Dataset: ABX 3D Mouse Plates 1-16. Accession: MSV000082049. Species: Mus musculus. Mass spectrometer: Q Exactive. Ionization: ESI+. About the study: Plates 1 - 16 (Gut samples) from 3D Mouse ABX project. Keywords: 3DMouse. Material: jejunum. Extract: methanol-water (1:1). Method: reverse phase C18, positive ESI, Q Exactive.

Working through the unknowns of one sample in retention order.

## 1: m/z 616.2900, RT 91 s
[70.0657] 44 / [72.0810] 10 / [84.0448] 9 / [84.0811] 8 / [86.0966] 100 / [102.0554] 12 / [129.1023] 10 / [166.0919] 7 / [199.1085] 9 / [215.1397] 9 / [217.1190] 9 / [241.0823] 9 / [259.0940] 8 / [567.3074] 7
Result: By mass alone: 102.0554 C4H8NO2+, 86.0966 C5H12N+, 84.0811 C5H10N+, 84.0448 C4H6NO+, 72.0810 C4H10N+, 70.0657 C4H8N+.

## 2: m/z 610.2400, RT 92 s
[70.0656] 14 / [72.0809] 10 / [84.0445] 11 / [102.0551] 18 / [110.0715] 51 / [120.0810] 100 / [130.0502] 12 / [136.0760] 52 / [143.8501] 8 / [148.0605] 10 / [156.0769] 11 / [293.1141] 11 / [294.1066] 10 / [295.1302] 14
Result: By mass alone: 156.0769 C6H10N3O2+, 136.0760 C8H10NO+, 130.0502 C5H8NO3+, 120.0810 C8H10N+, 110.0715 C5H8N3+, 102.0551 C4H8NO2+, 84.0445 C4H6NO+, 72.0809 C4H10N+, 70.0656 C4H8N+. Formula candidates: C31H36N3O10+ 0.10.

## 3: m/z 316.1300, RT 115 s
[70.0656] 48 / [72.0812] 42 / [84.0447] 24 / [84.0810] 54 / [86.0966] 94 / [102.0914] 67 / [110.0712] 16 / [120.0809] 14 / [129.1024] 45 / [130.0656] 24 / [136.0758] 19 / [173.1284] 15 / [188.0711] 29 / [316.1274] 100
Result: Formula candidates: C16H18N3O4+ 0.68. The first would be C16H17N3O4 as [M+H]+. If C16H18N3O4+: fragments: 188.0711 C11H10NO2+, 136.0758 C8H10NO+, 130.0656 C9H8N+, 120.0809 C8H10N+, 110.0712 C5H8N3+, 102.0914 C5H12NO+, 86.0966 C5H12N+, 84.0810 C5H10N+, 84.0447 C4H6NO+, 72.0812 C4H10N+, 70.0656 C4H8N+.

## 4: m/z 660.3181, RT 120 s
[70.0655] 100 = C4H8N+ / [72.0811] 86 = C4H10N+ / [84.0445] 11 = C4H6NO+ / [84.0809] 16 = C5H10N+ / [86.0966] 79 = C5H12N+ / [87.0554] 38 = C3H7N2O+ / [88.0396] 10 = C3H6NO2+ / [102.0551] 10 = C4H8NO2+ / [110.0713] 14 = C5H8N3+ / [129.1022] 36 / [226.0833] 13 / [230.0777] 13 = C8H12N3O5+ / [244.0932] 16 = C9H14N3O5+ / [329.1457] 11
Result: Ion C27H46N7O12+, likely [M+H]+ of C27H45N7O12; structure open. A better scan would help confirm this.

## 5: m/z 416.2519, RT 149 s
[70.0655] 53 = C4H8N+ / [72.0811] 41 = C4H10N+ / [84.0446] 32 = C4H6NO+ / [84.0809] 20 = C5H10N+ / [86.0966] 100 = C5H12N+ / [101.0711] 58 = C4H9N2O+ / [110.0714] 17 = C5H8N3+ / [129.1024] 75 / [132.1020] 16 = C6H14NO2+ / [157.0973] 25 = C7H13N2O2+ / [197.1287] 19 = C10H17N2O2+ / [229.1549] 13 = C11H21N2O3+ / [242.1502] 47 = C11H20N3O3+ / [243.1338] 27 = C11H19N2O4+
Result: Ion C18H34N5O6+, likely [M+H]+ of C18H33N5O6; structure open.

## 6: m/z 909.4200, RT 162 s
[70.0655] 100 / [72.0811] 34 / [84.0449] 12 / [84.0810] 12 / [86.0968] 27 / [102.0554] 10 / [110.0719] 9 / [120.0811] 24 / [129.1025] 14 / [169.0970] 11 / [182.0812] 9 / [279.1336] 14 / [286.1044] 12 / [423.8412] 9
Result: By mass alone: 120.0811 C8H10N+, 102.0554 C4H8NO2+, 86.0968 C5H12N+, 84.0810 C5H10N+, 84.0449 C4H6NO+, 72.0811 C4H10N+, 70.0655 C4H8N+.

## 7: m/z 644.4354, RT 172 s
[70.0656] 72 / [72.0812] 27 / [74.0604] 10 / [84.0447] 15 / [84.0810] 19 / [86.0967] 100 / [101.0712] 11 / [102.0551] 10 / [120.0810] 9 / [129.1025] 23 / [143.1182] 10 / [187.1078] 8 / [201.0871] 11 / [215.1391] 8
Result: By mass alone: 143.1182 C7H15N2O+, 120.0810 C8H10N+, 102.0551 C4H8NO2+, 101.0712 C4H9N2O+, 86.0967 C5H12N+, 84.0810 C5H10N+, 84.0447 C4H6NO+, 74.0604 C3H8NO+, 72.0812 C4H10N+, 70.0656 C4H8N+.

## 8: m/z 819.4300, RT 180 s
[70.0656] 99 = C4H8N+ / [72.0812] 46 = C4H10N+ / [84.0447] 17 = C4H6NO+ / [84.0810] 17 = C5H10N+ / [86.0967] 88 = C5H12N+ / [101.0710] 23 = C4H9N2O+ / [120.0810] 16 = C8H10N+ / [129.1025] 20 / [171.1132] 16 = C8H15N2O2+ / [173.1287] 100 = C8H17N2O2+ / [201.1236] 47 = C9H17N2O3+ / [463.2660] 17 / [645.3742] 17 / [819.4331] 30 = precursor
Result: Best ion formula, uncertain: C35H60N10NaO11+. Another ion of the same compound would help confirm this.

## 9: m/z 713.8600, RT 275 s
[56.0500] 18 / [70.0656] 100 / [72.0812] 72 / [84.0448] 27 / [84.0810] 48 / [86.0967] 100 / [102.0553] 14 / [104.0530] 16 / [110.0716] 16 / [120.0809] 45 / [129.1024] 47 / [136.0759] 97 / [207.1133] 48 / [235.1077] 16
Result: By mass alone: 136.0759 C8H10NO+, 120.0809 C8H10N+, 110.0716 C5H8N3+, 102.0553 C4H8NO2+, 86.0967 C5H12N+, 84.0810 C5H10N+, 84.0448 C4H6NO+, 72.0812 C4H10N+, 70.0656 C4H8N+, 56.0500 C3H6N+.

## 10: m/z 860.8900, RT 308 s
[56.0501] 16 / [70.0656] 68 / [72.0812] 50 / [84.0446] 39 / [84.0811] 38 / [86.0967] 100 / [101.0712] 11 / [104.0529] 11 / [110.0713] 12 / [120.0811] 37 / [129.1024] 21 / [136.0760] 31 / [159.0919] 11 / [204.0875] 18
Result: By mass alone: 159.0919 C10H11N2+, 136.0760 C8H10NO+, 120.0811 C8H10N+, 110.0713 C5H8N3+, 101.0712 C4H9N2O+, 86.0967 C5H12N+, 84.0811 C5H10N+, 84.0446 C4H6NO+, 72.0812 C4H10N+, 70.0656 C4H8N+, 56.0501 C3H6N+.

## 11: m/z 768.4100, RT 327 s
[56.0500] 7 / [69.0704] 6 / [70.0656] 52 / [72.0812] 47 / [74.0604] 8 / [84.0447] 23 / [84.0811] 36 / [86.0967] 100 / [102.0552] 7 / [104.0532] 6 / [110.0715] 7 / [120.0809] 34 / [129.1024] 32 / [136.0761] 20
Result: By mass alone: 136.0761 C8H10NO+, 120.0809 C8H10N+, 110.0715 C5H8N3+, 102.0552 C4H8NO2+, 86.0967 C5H12N+, 84.0811 C5H10N+, 84.0447 C4H6NO+, 74.0604 C3H8NO+, 72.0812 C4H10N+, 70.0656 C4H8N+, 69.0704 C5H9+, 56.0500 C3H6N+.

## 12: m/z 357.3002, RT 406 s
[57.0704] 35 = C4H9+ / [67.0547] 36 = C5H7+ / [69.0703] 39 = C5H9+ / [81.0702] 46 = C6H9+ / [83.0858] 47 = C6H11+ / [95.0855] 48 = C7H11+ / [97.1014] 34 = C7H13+ / [107.0859] 33 = C8H11+ / [121.1013] 100 = C9H13+ / [135.1171] 66 = C10H15+ / [149.1332] 46 = C11H17+ / [247.2427] 47 = C18H31+ / [265.2533] 36 = C18H33O+ (loss of C3H8O3) / [339.2900] 35 = C21H39O3+ (loss of H2O)
Result: A weak lead: MG 18:1, C21H40O4, [M+H]+.

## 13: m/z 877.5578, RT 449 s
[57.0704] 5 = C4H9+ / [71.0859] 4 / [73.0582] 3 / [95.0860] 4 / [98.9841] 8 = H4O4P+ / [127.0157] 13 = C2H8O4P+ / [155.0111] 34 = C3H8O5P+ / [183.0421] 100 = C5H12O5P+ / [313.2740] 46 = C19H37O3+
Result: Ion C42H87O14P2+, likely [2M+H]+ of C21H43O7P; structure open. Another ion of the same compound would help confirm this.

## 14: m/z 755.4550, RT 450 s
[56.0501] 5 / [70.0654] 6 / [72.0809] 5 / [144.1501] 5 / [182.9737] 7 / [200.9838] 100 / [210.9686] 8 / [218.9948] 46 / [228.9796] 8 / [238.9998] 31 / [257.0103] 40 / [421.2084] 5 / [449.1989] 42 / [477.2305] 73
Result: By mass alone: 72.0809 C4H10N+, 70.0654 C4H8N+.
